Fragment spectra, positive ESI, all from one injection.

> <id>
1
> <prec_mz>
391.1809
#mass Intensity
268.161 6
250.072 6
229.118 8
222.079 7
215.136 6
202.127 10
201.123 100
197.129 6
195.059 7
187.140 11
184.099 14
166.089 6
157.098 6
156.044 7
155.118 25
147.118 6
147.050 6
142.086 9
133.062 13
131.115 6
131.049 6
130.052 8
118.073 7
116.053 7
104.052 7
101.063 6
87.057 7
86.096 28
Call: By mass alone: 155.118 C8H15N2O+, 142.086 C7H12NO2+, 86.096 C5H12N+. Possible markers: 86.096 (leucine or isoleucine immonium). Tentative formulas, best first: C17H32N2O4PS+ (67% of fragment height). tR 0.7 min.

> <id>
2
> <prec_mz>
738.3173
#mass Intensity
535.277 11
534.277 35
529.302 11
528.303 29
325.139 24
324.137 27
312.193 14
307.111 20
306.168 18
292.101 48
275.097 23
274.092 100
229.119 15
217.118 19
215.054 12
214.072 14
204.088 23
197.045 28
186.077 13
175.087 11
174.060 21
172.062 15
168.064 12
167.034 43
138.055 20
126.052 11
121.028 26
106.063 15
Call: By mass alone: 172.062 C8H6N5+, 138.055 C7H8NO2+. tR 1.5 min.

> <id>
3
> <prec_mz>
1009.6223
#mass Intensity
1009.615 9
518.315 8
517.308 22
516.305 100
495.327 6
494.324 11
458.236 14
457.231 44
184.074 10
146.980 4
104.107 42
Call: Main product ions: 184.074 C12H10NO+, 104.107 C5H14NO+. Best ion formula, uncertain: C48H96N2NaO14P2+. tR 3.2 min.

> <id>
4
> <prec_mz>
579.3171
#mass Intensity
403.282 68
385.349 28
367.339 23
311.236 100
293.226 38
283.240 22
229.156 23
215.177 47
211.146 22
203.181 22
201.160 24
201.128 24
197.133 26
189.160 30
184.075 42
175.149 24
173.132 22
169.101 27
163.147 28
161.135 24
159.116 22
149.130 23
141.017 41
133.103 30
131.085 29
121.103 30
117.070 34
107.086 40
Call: By mass alone: 173.132 C13H17+, 169.101 C13H13+, 131.085 C10H11+, 117.070 C9H9+. tR 3.9 min.

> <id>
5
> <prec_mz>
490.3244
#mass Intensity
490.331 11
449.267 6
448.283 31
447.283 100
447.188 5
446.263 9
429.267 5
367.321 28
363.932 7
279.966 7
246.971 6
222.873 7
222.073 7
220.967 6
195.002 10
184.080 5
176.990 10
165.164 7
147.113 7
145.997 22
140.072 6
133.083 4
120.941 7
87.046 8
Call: Tentatively the lipid LPE O-18:0 (C23H50NO6P, [M+Na]+). Another ion of the same compound would help confirm this. tR 4.4 min.

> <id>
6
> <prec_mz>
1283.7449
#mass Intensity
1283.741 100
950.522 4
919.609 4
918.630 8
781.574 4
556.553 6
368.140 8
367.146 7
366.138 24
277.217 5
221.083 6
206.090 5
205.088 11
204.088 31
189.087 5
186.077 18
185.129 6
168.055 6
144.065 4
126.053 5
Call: By mass alone: 168.055 C10H6N3+, 144.065 C6H10NO3+. tR 6.2 min.

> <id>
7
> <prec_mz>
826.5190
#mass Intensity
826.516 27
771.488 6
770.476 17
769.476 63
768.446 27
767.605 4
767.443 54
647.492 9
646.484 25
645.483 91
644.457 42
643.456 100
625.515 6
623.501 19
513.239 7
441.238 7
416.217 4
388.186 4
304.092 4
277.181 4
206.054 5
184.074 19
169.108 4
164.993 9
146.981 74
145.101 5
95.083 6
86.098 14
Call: Mass differences fit C3H9N to 767.443. Main product ions: 643.456 C39H63O7+, 146.981 C2H5NaO4P+. Best ion formula, uncertain: C42H78NNaO11P+. Class: Glycerophospholipids. tR 6.3 min.
Chance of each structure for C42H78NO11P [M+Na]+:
- CCCCCCCCCCCCCC(=O)OCC(COP(=O)([O-])OCC[N+](C)(C)C)OC(=O)CCCCCCC1C(=O)CC(O)C1C=CC(O)CCCCC: 0.05
- CCCCC=CCCCCCCCC(=O)OCC(COP(=O)([O-])OCC[N+](C)(C)C)OC(=O)CCCCCCC1C(O)CC(O)C1C=CC(O)CCCCC: 0.04
- CCCCCCCCCCCCCC(=O)OCC(COP(=O)([O-])OCC[N+](C)(C)C)OC(=O)CCCCCCC1C(O)CC(=O)C1C=CC(O)CCCCC: 0.03
- not listed: 0.88

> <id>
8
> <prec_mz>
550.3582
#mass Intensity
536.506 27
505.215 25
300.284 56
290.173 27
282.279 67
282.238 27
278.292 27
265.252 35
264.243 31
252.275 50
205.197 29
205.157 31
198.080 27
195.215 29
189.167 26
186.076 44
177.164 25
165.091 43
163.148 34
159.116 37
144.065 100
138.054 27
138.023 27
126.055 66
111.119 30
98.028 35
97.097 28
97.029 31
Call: Peaks explained: 282.279 C18H36NO+, 144.065 C6H10NO3+, 126.055 C6H8NO2+. Best ion formula, uncertain: C27H52NO10+. tR 6.5 min.

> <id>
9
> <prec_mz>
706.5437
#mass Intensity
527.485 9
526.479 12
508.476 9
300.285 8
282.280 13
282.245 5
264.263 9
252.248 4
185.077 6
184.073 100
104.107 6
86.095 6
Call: Mass differences fit C6H12O6 to 526.479. By mass alone: 104.107 C5H14NO+. tR 6.5 min.

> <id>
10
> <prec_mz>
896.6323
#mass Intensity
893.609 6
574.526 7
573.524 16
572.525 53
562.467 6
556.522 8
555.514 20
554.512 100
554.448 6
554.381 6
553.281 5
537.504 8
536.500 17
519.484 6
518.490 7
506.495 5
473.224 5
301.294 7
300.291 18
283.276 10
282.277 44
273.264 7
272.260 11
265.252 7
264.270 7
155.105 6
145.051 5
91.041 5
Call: Mass differences fit C12H20O10 to 572.525. By mass alone: 145.051 C7H5N4+. tR 6.8 min.

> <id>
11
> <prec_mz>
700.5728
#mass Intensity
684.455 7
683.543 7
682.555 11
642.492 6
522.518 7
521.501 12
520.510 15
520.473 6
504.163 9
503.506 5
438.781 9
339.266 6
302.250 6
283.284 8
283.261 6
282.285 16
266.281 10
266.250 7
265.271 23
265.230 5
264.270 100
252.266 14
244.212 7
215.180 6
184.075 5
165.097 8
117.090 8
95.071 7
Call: Mass differences fit C6H12O6 to 520.510. Assigned ions: 683.543 C40H75O8+, 642.492 C36H68NO8+, 184.075 C12H10NO+, 117.090 C6H13O2+. The ion is C40H78NO8+. tR 7.6 min.

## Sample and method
Sample origin: Mus musculus
MS platform: impact
Material: feces
Genotype: ApoE knockout
Title: ApoE-Knockout Mice Hypoxia Antibiotics
Accession: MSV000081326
